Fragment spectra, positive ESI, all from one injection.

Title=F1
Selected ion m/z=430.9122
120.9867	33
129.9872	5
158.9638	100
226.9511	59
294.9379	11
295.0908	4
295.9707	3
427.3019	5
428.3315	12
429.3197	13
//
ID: Likely inorganic or metal-containing ion. Confidence 0.80. Eluted at 649 s.

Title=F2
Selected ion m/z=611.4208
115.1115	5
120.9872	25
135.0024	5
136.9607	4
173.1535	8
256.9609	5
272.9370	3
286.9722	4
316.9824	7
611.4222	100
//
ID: No confident match or formula. Eluted at 639 s.

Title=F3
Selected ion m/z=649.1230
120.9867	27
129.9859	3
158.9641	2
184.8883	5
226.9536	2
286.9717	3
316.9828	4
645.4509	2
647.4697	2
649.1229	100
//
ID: Likely inorganic or metal-containing ion. Confidence 0.65. Eluted at 585 s.

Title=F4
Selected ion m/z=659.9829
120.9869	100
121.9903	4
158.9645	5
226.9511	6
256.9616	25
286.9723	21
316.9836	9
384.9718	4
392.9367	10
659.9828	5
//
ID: Likely inorganic or metal-containing ion. Confidence 0.80. Eluted at 672 s.

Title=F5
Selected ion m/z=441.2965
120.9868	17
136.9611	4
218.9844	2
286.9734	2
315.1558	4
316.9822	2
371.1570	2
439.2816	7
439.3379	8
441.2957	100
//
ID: Ion formula probably C26H42NaO4+. This ion alone may not settle the call. Eluted at 618 s.

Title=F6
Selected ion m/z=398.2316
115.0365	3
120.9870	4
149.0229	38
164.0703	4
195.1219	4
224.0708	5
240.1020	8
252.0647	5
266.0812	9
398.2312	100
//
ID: [M+H]+ of C24H31NO4; probably Diethylamino hydroxybenzoyl hexyl benzoate, CCCCCCOC(=O)c1ccccc1C(=O)c1ccc(N(CC)CC)cc1O or a near isomer. This scan alone may not settle the call. Confidence 0.85. Eluted at 495 s.
Chance of each structure for C24H31NO4 [M+H]+: 25% Diethylamino hydroxybenzoyl hexyl benzoate, CCCCCCOC(=O)c1ccccc1C(=O)c1ccc(N(CC)CC)cc1O; 75% none of these
Fragment ions: 398.2312 = C24H32NO4+ (precursor); 240.1020 = C15H14NO2+; 224.0708 = C14H10NO2+; 164.0703 = C9H10NO2+; 149.0229 = C8H5O3+

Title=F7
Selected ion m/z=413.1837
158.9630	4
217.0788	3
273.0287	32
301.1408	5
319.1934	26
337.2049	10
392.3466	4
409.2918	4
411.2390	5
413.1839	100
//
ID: Tentatively Isodecyl diphenyl phosphate, CC(C)CCCCCCCOP(=O)(Oc1ccccc1)Oc1ccccc1 or a related isomer (C22H31O4P, [M+Na]+). Eluted at 521 s.

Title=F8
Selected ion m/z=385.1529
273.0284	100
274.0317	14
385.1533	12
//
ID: Likely 2-Ethylhexyl diphenyl phosphate, CCCCC(CC)COP(=O)(Oc1ccccc1)Oc1ccccc1 (C20H27O4P, [M+Na]+). Confidence 0.80. Eluted at 484 s.
Chance of each structure for C20H27O4P [M+Na]+: 80% 2-Ethylhexyl diphenyl phosphate, CCCCC(CC)COP(=O)(Oc1ccccc1)Oc1ccccc1; 20% none of these
Fragment ions: 385.1533 = C20H27NaO4P+ (precursor); 273.0284 = C12H11NaO4P+

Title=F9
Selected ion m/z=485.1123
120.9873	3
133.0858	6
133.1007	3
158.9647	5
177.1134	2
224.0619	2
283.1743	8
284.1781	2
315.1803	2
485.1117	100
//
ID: Unknown. Eluted at 489 s.

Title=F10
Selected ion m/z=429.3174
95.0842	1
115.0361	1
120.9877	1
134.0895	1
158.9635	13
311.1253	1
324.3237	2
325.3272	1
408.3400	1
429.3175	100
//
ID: Ion formula probably C22H46NaO6+. This ion alone may not settle the call. Eluted at 460 s.

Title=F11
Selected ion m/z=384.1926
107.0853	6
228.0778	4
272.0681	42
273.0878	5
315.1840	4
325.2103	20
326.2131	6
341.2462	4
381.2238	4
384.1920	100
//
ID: Tentatively Octocrylene, CCCCC(CC)COC(=O)C(C#N)=C(c1ccccc1)c1ccccc1 (C24H27NO2, [M+Na]+). Class: Benzene and substituted derivatives. Confidence 0.61. Eluted at 515 s.
Fragment ions: 384.1920 = C24H27NNaO2+ (precursor); 273.0878 = C17H14NaO2+; 272.0681 = C16H11NNaO2+; 228.0778 = C15H11NNa+; 107.0853 = C8H11+

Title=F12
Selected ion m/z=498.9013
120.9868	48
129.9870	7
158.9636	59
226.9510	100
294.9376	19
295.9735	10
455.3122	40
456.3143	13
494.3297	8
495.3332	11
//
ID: Likely inorganic or metal-containing ion. Confidence 0.80. Eluted at 637 s.

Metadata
Source given for the study: culture-fungus
Mass spectrometer: maXis
Preparation in this study: Rice solid-medium fermentation, methanol extraction, vacuum liquid chromatography with hexane-dichloromethane-methanol gradient; LC-MS on maXis QTOF.
Material: fungal culture extract on rice medium
Method: maXis QTOF LC-MS
Medium: rice
Data set: Deep Sea Marine Fungus VLC Fractions
